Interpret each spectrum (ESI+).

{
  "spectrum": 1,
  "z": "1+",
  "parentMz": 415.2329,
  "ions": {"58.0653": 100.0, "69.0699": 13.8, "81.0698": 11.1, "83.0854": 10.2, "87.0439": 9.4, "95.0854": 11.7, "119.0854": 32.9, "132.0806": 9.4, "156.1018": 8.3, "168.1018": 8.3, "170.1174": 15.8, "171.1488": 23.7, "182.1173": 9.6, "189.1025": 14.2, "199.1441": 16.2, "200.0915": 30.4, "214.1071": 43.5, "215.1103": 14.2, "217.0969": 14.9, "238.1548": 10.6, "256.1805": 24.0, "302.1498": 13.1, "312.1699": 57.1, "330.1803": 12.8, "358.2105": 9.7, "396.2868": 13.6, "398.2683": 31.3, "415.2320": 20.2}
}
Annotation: Likely Tentoxin, CC(C)CC1NC(=O)C(C)N(C)C(=O)CNC(=O)C(=Cc2ccccc2)N(C)C1=O or a close isomer (C22H30N4O4, [M+H]+). Elutes at 534 s.
Possible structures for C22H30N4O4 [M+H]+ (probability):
- Tentoxin, CC(C)CC1NC(=O)C(C)N(C)C(=O)CNC(=O)C(=Cc2ccccc2)N(C)C1=O, p=0.49
- CC(C)CC1NC(=O)C(=Cc2ccccc2)N(C)C(=O)CNC(=O)C(C)N(C)C1=O, p=0.04
- CC(C)CC1NC(=O)CNC(=O)C(=Cc2ccccc2)N(C)C(=O)C(C)N(C)C1=O, p=0.03
- other, p=0.44

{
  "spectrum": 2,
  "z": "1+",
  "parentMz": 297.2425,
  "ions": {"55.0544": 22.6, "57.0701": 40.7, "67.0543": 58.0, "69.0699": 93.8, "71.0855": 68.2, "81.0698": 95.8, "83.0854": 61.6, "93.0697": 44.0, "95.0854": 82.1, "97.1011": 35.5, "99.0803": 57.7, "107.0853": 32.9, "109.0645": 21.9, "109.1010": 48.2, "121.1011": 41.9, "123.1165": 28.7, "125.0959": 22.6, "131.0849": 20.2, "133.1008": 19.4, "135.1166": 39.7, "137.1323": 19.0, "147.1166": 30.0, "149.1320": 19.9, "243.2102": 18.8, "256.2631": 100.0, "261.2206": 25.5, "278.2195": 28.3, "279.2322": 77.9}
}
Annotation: Losses from the precursor: H2O to 279.2322, 2 H2O to 261.2206, 3 H2O to 243.2102. Peaks explained: 279.2322 C18H31O2+, 95.0854 C7H11+, 81.0698 C6H9+, 69.0699 C5H9+. The ion is C18H33O3+. Elutes at 535 s.

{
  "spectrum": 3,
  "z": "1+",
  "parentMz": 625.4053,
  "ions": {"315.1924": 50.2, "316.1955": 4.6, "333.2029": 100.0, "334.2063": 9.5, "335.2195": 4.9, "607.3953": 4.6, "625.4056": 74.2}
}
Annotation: Best ion formula, uncertain: C36H58NaO7+. This ion alone may not settle the call. Elutes at 536 s.

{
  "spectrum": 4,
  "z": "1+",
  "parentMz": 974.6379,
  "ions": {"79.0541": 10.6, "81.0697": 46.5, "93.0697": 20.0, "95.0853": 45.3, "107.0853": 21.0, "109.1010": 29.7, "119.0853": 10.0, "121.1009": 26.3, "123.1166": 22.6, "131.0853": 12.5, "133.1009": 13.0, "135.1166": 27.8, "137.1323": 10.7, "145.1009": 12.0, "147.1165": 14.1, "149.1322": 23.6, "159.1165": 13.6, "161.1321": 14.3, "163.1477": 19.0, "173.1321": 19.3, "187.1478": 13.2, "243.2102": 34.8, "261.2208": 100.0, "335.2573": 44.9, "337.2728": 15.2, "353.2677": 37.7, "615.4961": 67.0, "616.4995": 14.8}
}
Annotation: Low-mass fragments fit 149.1322 C11H17+, 135.1166 C10H15+, 109.1010 C8H13+, 95.0853 C7H11+, 81.0697 C6H9+. Formula: undetermined. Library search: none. Elutes at 539 s.

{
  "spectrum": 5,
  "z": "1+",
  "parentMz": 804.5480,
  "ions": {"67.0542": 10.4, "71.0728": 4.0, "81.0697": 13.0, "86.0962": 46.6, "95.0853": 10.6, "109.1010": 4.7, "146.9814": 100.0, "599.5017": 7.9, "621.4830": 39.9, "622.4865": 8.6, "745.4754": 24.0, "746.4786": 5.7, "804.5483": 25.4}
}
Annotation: Losses from the precursor: C3H9N to 745.4754. Peaks explained: 146.9814 C2H5NaO4P+, 86.0962 C5H12N+. Tentatively the lipid PC 36:4 (C44H80NO8P, [M+Na]+). Elutes at 543 s.

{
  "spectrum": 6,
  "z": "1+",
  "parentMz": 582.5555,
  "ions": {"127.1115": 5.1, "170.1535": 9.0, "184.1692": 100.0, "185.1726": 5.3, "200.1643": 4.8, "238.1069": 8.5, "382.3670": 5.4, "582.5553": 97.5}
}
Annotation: Best ion formula, uncertain: C35H72N3O3+. This scan alone may not settle the call. Elutes at 544 s.

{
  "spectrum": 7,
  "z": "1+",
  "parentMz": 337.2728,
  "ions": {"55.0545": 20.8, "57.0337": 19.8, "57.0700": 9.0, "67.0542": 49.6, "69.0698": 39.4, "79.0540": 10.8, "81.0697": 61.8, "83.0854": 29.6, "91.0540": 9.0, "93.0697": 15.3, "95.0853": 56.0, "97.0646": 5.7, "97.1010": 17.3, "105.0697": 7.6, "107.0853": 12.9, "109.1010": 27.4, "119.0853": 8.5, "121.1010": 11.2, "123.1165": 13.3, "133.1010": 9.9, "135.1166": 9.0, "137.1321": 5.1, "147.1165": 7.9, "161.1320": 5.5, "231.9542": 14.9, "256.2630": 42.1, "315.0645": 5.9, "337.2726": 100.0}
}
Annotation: Tentatively the lipid MG 18:2 (C21H38O4, [M+H-H2O]+). Elutes at 545 s.

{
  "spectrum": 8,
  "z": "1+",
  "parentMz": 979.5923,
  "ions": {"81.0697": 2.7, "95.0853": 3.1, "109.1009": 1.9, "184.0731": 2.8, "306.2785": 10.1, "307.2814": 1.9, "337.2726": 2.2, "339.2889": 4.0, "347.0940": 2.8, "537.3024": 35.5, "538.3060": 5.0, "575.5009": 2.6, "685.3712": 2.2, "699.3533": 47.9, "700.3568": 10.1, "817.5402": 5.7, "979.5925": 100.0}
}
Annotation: Losses from the precursor: C6H10O5 to 817.5402. Low-mass fragments fit 95.0853 C7H11+, 81.0697 C6H9+. Formula: undetermined. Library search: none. Elutes at 549 s.

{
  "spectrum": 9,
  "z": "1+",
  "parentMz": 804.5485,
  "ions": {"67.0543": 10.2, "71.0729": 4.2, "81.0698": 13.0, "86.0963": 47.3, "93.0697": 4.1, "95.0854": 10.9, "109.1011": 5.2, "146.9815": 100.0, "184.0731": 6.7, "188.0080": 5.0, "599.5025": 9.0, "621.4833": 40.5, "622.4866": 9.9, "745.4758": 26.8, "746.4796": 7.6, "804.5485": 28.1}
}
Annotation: Losses from the precursor: C3H9N to 745.4758. Tentatively the lipid PC 36:4 (C44H80NO8P, [M+Na]+). Elutes at 554 s.

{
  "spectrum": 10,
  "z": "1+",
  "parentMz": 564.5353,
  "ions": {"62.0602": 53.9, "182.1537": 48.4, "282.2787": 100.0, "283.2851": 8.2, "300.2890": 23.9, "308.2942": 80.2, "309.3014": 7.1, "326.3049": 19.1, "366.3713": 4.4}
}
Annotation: Low-mass fragments fit 62.0602 C2H8NO+. Tentative formulas, best first: C36H70NO3+ 0.44. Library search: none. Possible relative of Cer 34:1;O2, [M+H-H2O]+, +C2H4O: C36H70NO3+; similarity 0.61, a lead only. Elutes at 555 s.

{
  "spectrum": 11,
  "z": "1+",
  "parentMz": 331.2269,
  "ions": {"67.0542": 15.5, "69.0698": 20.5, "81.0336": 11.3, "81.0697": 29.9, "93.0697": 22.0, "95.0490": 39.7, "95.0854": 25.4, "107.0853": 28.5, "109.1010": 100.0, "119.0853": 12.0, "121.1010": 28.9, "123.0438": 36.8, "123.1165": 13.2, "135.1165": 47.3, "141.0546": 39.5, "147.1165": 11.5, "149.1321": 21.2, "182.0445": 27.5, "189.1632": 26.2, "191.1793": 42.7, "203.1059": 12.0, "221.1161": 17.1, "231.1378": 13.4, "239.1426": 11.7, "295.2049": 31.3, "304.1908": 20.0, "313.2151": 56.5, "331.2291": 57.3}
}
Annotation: Losses from the precursor: 2 H2O to 295.2049. Tentative formulas, best first: C21H31O3+ 0.89. Assuming C21H31O3+: fragments: 313.2151 C21H29O2+, 109.1010 C8H13+. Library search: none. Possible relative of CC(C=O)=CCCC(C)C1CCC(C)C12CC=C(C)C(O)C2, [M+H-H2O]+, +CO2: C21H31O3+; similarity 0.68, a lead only. Elutes at 557 s.

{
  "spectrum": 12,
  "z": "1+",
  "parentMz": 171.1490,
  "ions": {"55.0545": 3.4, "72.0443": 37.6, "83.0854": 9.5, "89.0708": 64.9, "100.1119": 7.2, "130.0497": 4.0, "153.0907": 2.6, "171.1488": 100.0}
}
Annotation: Tentatively 3-Cyclohexyl-1,1-dimethylurea, CN(C)C(=O)NC1CCCCC1 (C9H18N2O, [M+H]+). Elutes at 557 s.
Possible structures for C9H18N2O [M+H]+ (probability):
- 3-Cyclohexyl-1,1-dimethylurea, CN(C)C(=O)NC1CCCCC1, p=0.64
- other, p=0.36

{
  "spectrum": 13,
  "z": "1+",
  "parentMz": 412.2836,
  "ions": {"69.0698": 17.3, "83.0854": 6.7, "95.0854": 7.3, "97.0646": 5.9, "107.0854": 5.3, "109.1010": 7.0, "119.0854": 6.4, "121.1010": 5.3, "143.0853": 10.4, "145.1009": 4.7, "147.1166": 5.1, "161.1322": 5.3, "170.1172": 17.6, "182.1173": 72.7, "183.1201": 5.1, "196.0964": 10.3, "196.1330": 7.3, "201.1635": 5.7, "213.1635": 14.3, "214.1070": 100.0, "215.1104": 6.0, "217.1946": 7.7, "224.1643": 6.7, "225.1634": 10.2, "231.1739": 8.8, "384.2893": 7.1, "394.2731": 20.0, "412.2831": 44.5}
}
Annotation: Losses from the precursor: H2O to 394.2731. The ion is C26H38NO3+. Elutes at 558 s.

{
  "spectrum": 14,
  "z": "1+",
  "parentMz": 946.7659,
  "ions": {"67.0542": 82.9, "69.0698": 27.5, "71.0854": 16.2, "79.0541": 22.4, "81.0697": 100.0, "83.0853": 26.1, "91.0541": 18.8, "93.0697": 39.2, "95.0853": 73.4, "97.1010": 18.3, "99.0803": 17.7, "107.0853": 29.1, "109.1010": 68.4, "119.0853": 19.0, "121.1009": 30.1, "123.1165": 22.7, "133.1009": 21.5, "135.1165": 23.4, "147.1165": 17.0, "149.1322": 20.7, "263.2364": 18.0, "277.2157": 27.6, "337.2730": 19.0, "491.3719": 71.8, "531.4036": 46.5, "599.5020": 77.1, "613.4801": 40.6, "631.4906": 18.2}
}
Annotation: Best ion formula, uncertain: C57H104NO9+. Elutes at 560 s.

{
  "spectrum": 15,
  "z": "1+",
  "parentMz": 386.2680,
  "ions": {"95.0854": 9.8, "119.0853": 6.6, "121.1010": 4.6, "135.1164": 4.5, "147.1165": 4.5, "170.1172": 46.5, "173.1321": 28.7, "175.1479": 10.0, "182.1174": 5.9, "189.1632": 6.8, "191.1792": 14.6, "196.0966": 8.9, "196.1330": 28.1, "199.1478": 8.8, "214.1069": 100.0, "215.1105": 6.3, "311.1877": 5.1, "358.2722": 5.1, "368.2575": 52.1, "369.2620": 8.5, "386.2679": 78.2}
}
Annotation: Losses from the precursor: H2O to 368.2575. Main product ions: 368.2575 C24H34NO2+, 196.1330 C11H18NO2+, 191.1792 C14H23+, 175.1479 C13H19+, 173.1321 C13H17+, 170.1172 C9H16NO2+. C24H36NO3+; most likely C24H35NO3 as [M+H]+. No structure assigned. Elutes at 561 s.

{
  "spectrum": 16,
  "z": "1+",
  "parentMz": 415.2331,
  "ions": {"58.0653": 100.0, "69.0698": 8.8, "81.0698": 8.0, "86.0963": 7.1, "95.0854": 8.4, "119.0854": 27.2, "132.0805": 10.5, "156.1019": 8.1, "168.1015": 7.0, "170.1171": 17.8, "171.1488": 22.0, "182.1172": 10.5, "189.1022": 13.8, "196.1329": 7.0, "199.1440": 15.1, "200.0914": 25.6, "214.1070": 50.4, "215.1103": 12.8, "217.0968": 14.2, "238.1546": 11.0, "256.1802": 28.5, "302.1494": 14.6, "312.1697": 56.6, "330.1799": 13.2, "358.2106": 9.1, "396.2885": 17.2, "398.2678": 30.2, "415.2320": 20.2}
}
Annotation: [M+H]+ of C22H30N4O4; a weak lead is Tentoxin, CC(C)CC1NC(=O)C(C)N(C)C(=O)CNC(=O)C(=Cc2ccccc2)N(C)C1=O or something close to it. Likely class: Carboxylic acids and derivatives. Elutes at 561 s.
Possible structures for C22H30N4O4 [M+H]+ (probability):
- Tentoxin, CC(C)CC1NC(=O)C(C)N(C)C(=O)CNC(=O)C(=Cc2ccccc2)N(C)C1=O, p=0.70
- CC(C)CC1NC(=O)C(=Cc2ccccc2)N(C)C(=O)CNC(=O)C(C)N(C)C1=O, p=0.03
- other, p=0.27

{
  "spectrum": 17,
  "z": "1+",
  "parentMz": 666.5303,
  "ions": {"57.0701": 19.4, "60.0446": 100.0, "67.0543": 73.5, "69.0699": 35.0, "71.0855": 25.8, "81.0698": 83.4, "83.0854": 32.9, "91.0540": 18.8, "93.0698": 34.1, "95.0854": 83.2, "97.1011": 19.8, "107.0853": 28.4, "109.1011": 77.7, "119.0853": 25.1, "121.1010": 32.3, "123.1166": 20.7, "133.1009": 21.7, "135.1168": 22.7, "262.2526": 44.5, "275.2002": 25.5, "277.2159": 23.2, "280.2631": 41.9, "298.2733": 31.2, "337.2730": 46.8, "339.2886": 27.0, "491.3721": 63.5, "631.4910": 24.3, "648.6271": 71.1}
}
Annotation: Best ion formula, uncertain: C39H72NO7+. This ion alone may not settle the call. Elutes at 567 s.

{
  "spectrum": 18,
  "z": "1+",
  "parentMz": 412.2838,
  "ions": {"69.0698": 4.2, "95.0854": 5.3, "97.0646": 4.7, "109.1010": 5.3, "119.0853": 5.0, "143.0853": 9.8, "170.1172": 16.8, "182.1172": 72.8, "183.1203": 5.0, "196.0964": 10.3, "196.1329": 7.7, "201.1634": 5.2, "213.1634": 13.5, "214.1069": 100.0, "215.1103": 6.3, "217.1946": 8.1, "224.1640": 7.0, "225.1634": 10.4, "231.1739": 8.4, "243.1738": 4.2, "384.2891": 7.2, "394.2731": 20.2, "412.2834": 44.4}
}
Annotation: Losses from the precursor: H2O to 394.2731. Peaks explained: 394.2731 C26H36NO2+, 182.1172 C10H16NO2+, 170.1172 C9H16NO2+. The ion is C26H38NO3+. Elutes at 568 s.

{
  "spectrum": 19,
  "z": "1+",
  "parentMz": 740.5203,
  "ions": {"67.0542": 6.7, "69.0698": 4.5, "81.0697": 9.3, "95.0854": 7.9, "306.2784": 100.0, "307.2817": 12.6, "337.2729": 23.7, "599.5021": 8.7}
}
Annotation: Fragments: 337.2729 C21H37O3+, 306.2784 C20H36NO+. C41H75NO8P+; most likely C41H74NO8P as [M+H]+. No structure assigned. Elutes at 570 s.
Possible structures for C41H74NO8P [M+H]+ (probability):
- LNAPE 18:2/N-18:2, CCCCCC=CCC=CCCCCCCCC(=O)NCCOP(=O)(O)OCC(O)COC(=O)CCCCCCCC=CCC=CCCCCC, p=0.30
- other, p=0.70

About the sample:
Source: Alternaria
Mass spectrometer: Q Exactive
Preparation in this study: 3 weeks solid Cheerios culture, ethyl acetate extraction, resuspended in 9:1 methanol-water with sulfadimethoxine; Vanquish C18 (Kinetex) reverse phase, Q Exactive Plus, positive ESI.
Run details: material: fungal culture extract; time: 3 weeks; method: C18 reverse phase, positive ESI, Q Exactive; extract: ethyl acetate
Dataset: Chemical and Genetic Fungal Diversity
